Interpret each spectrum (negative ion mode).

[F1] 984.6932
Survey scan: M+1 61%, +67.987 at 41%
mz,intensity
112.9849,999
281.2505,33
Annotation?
Best ion formula, uncertain: C52H100NNaO12P-. Another ion of the same compound would help confirm this. Observed at 14.8 min. Energy setting: 25.

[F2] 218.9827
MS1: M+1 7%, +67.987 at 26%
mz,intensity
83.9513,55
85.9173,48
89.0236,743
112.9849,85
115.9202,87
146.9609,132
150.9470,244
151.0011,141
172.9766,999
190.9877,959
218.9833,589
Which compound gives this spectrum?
Reads as inorganic or metal-containing ion. Observed at 14.8 min. Energy setting: 25.

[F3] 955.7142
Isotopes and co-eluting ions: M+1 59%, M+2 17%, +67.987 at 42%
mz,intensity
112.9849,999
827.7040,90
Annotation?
Best ion formula, uncertain: C51H101N2NaO10P-. Another ion of the same compound would help confirm this. Observed at 14.9 min. Energy setting: 25.

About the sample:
Sample origin: Homo sapiens
Mass spectrometer: ABI Sciex 6600 TripleTOF
Strain: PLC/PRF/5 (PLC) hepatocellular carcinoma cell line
Material: Cultured cells
Genotype: circLARP2 knockout
Sample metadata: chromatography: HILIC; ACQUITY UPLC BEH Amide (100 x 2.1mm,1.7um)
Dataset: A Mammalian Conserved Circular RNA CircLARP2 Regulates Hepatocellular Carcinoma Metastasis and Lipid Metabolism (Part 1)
